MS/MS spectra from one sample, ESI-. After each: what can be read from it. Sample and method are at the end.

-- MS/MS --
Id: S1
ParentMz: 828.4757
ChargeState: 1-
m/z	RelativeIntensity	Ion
110.9431	0.12
126.9036	0.18
227.1800	0.13
228.9809	0.23
230.8568	0.12
255.2307	1.00	C16H31O2-
280.2331	0.12
281.2257	0.76	C21H29-
325.2160	0.56
445.8619	0.13
452.2749	0.26
461.2956	0.12
524.5381	0.12
760.4897	0.88
Annotation: Likely the lipid PS 38:6 (C44H74NO10P, [M+Na-2H]-). Another ion of the same compound would help confirm this. tR 498 s. Collision energy 25.

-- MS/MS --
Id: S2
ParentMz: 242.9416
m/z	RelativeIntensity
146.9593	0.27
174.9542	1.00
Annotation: Likely inorganic or metal-containing ion. A better scan would help confirm this. tR 499 s. Collision energy 25.

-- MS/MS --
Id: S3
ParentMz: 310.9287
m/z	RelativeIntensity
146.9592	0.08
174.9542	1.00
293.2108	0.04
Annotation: Likely inorganic or metal-containing ion. tR 499 s. Collision energy 25.

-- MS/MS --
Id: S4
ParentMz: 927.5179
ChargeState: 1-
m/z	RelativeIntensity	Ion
241.0095	0.13
255.2305	0.12	C16H31O2-
305.2453	0.14	C20H33O2-
391.2231	0.09
553.2764	0.07
859.5287	1.00	C45H80O13P- (loss of CHNaO2)
Annotation: Likely the lipid PI 36:3 (C45H81O13P, [M-H+HCOONa]-). Another ion of the same compound would help confirm this. tR 500 s. Collision energy 25.

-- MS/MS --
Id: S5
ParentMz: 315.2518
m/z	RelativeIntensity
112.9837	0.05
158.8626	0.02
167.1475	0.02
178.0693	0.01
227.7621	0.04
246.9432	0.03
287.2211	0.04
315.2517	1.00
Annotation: Ion formula C18H35O4-; adduct and structure open. A better scan would help confirm this. tR 500 s. Collision energy 25.

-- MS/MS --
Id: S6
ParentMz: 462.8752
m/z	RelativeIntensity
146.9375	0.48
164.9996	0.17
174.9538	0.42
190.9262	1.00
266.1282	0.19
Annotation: Likely inorganic or metal-containing ion. tR 500 s. Collision energy 25.

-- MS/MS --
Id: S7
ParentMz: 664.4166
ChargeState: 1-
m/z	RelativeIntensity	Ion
125.0954	0.53	C8H13O-
168.0428	0.05	C4H11NO4P-
201.1114	1.00	C10H17O4-
255.2312	0.72	C16H31O2-
480.3059	0.09	C23H47NO7P-
605.3386	0.08
664.4144	0.32	C33H63NO10P- (precursor)
Annotation: Likely formula C33H64NO10P ([M-H]-, ion C33H63NO10P-). tR 501 s. Collision energy 25.

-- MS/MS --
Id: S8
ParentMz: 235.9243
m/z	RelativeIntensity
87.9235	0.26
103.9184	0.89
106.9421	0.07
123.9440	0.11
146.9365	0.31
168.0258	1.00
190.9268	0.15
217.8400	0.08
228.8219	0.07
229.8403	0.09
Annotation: Likely inorganic or metal-containing ion. tR 501 s. Collision energy 25.

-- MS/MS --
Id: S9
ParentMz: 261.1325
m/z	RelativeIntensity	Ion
90.9319	0.05
95.9500	0.04
110.9343	0.04
125.0954	0.40	C8H13O-
126.9034	0.15
187.0957	1.00	C9H15O4- (loss of C3H6O2)
214.9241	0.11
261.1328	0.53	C12H21O6- (precursor)
Annotation: Ion formula C12H21O6-; adduct and structure open. Likely class: Hydroxy acids and derivatives. A better scan would help confirm this. tR 501 s. Collision energy 25.

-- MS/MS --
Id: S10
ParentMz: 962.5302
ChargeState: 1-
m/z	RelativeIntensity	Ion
112.9838	1.00	C2H2NaO4-
180.9710	0.07
Annotation: Tentative composition C49H82NNaO14P-. Another ion of the same compound would help confirm this. tR 503 s. Collision energy 25.

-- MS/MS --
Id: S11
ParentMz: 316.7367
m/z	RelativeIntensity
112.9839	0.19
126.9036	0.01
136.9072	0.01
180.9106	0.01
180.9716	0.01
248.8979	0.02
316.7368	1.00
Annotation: Likely inorganic or metal-containing ion. tR 504 s. Collision energy 25.

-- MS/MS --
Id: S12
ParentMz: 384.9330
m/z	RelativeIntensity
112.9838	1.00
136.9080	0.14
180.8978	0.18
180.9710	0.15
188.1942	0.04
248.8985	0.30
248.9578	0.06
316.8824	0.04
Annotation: Likely inorganic or metal-containing ion. tR 506 s. Collision energy 25.

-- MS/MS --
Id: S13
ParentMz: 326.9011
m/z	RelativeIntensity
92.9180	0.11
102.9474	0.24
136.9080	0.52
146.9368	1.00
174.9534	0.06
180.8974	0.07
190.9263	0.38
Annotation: Likely inorganic or metal-containing ion. tR 507 s. Collision energy 25.

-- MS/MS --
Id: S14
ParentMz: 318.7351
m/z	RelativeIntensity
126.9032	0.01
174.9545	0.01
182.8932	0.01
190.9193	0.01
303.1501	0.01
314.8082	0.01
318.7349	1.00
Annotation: Likely inorganic or metal-containing ion. tR 507 s. Collision energy 25.

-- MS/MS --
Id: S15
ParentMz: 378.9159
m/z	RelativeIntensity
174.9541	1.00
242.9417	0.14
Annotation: Likely inorganic or metal-containing ion. tR 508 s. Collision energy 25.

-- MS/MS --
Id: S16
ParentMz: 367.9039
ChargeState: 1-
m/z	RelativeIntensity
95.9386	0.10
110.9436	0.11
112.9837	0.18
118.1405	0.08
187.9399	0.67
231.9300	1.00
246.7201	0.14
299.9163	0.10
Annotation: Likely inorganic or metal-containing ion. tR 508 s. Collision energy 25.

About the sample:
Sample origin: Mus musculus
Instrument: Thermo Q Exactive Plus Orbitrap
Sample metadata: method: negative mode, reversed phase C18; treatment: high-fat diet; material: liver; genotype: LBP overexpression knock-in (LBP KI/KI); time: 16 weeks; chromatography: Reversed phase; ACQUITY UPLC CSH C18 (100 x 2.1mm,1.7um)
Title: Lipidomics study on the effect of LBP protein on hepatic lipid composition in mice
